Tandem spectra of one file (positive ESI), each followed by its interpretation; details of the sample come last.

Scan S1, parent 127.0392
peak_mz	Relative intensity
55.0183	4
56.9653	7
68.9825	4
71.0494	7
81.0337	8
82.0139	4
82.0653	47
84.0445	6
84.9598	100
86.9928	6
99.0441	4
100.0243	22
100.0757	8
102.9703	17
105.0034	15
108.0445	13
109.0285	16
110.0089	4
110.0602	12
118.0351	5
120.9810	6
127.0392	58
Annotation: Mass differences fit H2O to 109.0285. Ion formula probably C6H7O3+. This scan alone may not settle the call. Much of the strong signal is not assigned to this ion. Observed at 1.1 min.

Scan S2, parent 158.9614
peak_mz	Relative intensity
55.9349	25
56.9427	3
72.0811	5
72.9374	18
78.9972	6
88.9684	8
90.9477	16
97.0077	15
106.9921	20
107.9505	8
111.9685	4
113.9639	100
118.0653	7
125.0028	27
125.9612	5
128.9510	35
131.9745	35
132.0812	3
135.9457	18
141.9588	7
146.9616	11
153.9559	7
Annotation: Reads as inorganic or metal-containing ion. Observed at 1.2 min.

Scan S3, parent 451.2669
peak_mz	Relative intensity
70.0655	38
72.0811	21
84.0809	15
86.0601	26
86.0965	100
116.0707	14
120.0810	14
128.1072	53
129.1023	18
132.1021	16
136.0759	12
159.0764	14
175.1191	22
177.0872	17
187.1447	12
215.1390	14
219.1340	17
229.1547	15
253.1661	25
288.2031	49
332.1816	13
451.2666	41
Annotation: Assigned ions: 288.2031 C12H26N5O3+, 128.1072 C7H14NO+, 86.0965 C5H12N+, 70.0655 C4H8N+. Tentatively Ile-Arg-Tyr, CCC(C)C(N)C(=O)NC(CCCN=C(N)N)C(=O)NC(Cc1ccc(O)cc1)C(=O)O or a related isomer (C21H34N6O5, [M+H]+). Class: Polypeptides. Observed at 1.1 min.

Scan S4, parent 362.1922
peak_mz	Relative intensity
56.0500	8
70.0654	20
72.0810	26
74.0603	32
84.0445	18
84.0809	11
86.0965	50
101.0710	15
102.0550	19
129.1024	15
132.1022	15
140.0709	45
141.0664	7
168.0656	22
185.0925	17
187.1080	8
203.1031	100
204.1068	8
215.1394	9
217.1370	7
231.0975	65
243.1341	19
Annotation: Fragments: 231.0975 C9H15N2O5+, 203.1031 C8H15N2O4+. Tentatively Thr-Glu-Ile, CCC(C)C(NC(=O)C(CCC(=O)O)NC(=O)C(N)C(C)O)C(=O)O or a related isomer (C15H27N3O7, [M+H]+). Observed at 1.1 min.
Chance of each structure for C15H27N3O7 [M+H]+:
  Thr-Glu-Leu, CC(C)CC(NC(=O)C(CCC(=O)O)NC(=O)C(N)C(C)O)C(=O)O 25%
  Thr-Glu-Ile, CCC(C)C(NC(=O)C(CCC(=O)O)NC(=O)C(N)C(C)O)C(=O)O 9%
  not listed 66%

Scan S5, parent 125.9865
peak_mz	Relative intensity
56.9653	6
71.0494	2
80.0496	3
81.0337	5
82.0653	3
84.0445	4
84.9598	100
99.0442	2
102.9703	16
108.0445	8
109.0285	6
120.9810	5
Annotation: Probably not a sample metabolite as such: calcium adduct ion, CaC3H4NO2+. Observed at 1.1 min.

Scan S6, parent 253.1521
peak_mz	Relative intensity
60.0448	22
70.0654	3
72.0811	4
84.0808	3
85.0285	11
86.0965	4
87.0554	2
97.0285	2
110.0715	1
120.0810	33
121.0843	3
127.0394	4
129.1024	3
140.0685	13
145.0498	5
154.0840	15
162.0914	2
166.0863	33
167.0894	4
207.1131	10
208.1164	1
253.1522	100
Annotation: Low-mass fragments fit 129.1024 C6H13N2O+, 86.0965 C5H12N+, 85.0285 C4H5O2+, 84.0808 C5H10N+, 72.0811 C4H10N+, 70.0654 C4H8N+, 60.0448 C2H6NO+. Formula: undetermined. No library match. Observed at 1.1 min.

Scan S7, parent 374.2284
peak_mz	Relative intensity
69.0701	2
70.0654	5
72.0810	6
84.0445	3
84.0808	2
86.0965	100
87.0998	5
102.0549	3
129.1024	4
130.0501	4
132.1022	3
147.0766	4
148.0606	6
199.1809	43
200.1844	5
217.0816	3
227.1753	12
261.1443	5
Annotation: Tentatively Ile-Ile-Glu, CCC(C)C(N)C(=O)NC(C(=O)NC(CCC(=O)O)C(=O)O)C(C)CC or a related isomer (C17H31N3O6, [M+H]+). Observed at 1.1 min.
Chance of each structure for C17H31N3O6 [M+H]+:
  Ile-Ile-Glu, CCC(C)C(N)C(=O)NC(C(=O)NC(CCC(=O)O)C(=O)O)C(C)CC 16%
  Leu-Leu-Glu, CC(C)CC(N)C(=O)NC(CC(C)C)C(=O)NC(CCC(=O)O)C(=O)O 10%
  Ile-Leu-Glu, CCC(C)C(N)C(=O)NC(CC(C)C)C(=O)NC(CCC(=O)O)C(=O)O 7%
  Leu-Ile-Glu, CCC(C)C(NC(=O)C(N)CC(C)C)C(=O)NC(CCC(=O)O)C(=O)O 5%
  not listed 62%

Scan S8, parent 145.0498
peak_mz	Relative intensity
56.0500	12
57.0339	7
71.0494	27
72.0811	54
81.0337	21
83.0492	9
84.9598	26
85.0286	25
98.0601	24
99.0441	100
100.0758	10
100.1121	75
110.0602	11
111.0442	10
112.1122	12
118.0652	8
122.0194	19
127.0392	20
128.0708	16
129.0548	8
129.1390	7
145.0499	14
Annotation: Mass differences fit CH2O2 to 99.0441, C2H4O2 to 85.0286, CH2O2 + H2O to 81.0337, C2H2O3 to 71.0494. Assigned ions: 99.0441 C5H7O2+, 85.0286 C4H5O2+, 81.0337 C5H5O+, 71.0494 C4H7O+. The ion is C6H9O4+. May be an in-source fragment. Much of the strong signal is not assigned to this ion. Observed at 1.1 min.

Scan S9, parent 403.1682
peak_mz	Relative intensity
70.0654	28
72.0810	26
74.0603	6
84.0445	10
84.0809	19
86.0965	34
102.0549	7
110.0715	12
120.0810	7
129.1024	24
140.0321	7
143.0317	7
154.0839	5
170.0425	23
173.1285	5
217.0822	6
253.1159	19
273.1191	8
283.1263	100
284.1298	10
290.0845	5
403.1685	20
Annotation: Peaks explained: 283.1263 C11H20N2NaO5+, 170.0425 C5H9NNaO4+, 129.1024 C6H13N2O+, 86.0965 C5H12N+, 72.0810 C4H10N+, 70.0654 C4H8N+. Ion formula probably C15H28N2NaO9+. Observed at 1.1 min.

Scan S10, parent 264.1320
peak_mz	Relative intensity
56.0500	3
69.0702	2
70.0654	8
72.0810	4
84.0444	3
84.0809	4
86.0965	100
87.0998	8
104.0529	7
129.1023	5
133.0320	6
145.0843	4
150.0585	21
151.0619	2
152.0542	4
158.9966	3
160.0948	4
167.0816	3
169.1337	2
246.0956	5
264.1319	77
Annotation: Likely formula C11H19N3O3 ([M+Na]+, ion C11H19N3NaO3+). Class: Carboxylic acids and derivatives. Another ion of the same compound would help confirm this. Observed at 1.2 min.

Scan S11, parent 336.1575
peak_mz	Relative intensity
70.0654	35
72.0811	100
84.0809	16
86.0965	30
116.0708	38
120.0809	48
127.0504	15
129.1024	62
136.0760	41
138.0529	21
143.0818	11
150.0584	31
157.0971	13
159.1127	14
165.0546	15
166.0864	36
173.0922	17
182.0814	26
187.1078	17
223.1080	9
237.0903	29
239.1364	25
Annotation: Ion formula probably C13H26N3O5S+. This scan alone may not settle the call. Observed at 1.1 min.
Chance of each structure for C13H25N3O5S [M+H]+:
  Val-Ser-Met, CSCCC(NC(=O)C(CO)NC(=O)C(N)C(C)C)C(=O)O 31%
  not listed 69%

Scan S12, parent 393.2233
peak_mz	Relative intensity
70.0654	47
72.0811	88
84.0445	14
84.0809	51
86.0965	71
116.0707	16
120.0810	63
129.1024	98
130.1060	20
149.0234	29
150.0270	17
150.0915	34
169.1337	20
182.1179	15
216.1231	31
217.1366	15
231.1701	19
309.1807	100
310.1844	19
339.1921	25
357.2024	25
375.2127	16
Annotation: Mass differences fit H2O to 375.2127, 2 H2O to 357.2024, 3 H2O to 339.1921, C6H10O5 to 231.1701. Likely formula C17H32N2O8 ([M+H]+, ion C17H33N2O8+). Class: Carboxylic acids and derivatives. Observed at 1.1 min.

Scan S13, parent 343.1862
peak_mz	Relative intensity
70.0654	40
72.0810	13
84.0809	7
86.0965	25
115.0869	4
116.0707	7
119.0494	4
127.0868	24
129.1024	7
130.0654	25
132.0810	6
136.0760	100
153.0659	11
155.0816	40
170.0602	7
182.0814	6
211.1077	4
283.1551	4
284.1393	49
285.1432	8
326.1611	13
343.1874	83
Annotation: Mass differences fit NH3 to 326.1611. Peaks explained: 284.1393 C16H18N3O2+, 155.0816 C7H11N2O2+, 136.0760 C8H10NO+, 130.0654 C9H8N+, 86.0965 C5H12N+, 70.0654 C4H8N+. Ion formula probably C17H23N6O2+. Observed at 1.1 min.
Chance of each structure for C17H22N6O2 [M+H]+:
  NC(N)=NCCCC1NC(=O)C(Cc2c[nH]c3ccccc23)NC1=O 35%
  not listed 65%

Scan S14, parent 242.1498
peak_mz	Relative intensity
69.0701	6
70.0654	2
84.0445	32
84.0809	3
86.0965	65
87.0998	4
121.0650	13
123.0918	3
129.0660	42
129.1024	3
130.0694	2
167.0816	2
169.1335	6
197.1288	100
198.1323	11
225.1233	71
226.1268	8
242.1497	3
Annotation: Mass differences fit NH3 to 225.1233, CH3NO to 197.1288. Tentatively CC(C)CC1NC(=O)C(CCC(N)=O)NC1=O or a related isomer (C11H19N3O3, [M+H]+). Class: Carboxylic acids and derivatives. Observed at 1.1 min.
Chance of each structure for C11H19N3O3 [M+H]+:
  CC(C)CC1NC(=O)C(CCC(N)=O)NC1=O 63%
  3-(5-butan-2-yl-3,6-dioxopiperazin-2-yl)propanamide, CCC(C)C1NC(=O)C(CCC(N)=O)NC1=O (in silico) 3%
  not listed 34%

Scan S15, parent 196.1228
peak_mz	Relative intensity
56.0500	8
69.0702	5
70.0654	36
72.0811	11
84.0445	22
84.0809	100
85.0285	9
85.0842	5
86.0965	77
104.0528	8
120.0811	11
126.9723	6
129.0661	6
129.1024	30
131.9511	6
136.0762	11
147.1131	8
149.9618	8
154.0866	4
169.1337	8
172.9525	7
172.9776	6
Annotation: Low-mass fragments fit 136.0762 C8H10NO+, 129.0661 C5H9N2O2+, 120.0811 C8H10N+, 86.0965 C5H12N+, 72.0811 C4H10N+. Often a marker: 86.0965 (leucine or isoleucine immonium); isomers are possible. Formula: undetermined. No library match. Observed at 1.1 min.

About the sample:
Organism or sample type: Prevotella copri
MS platform: Q Exactive
Preparation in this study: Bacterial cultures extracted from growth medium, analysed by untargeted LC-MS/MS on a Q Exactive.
Material: bacterial culture
Time: 72 h
Treatment: bile acids added
Strain: G000157935 | Segatella copri DSM 18205
Project: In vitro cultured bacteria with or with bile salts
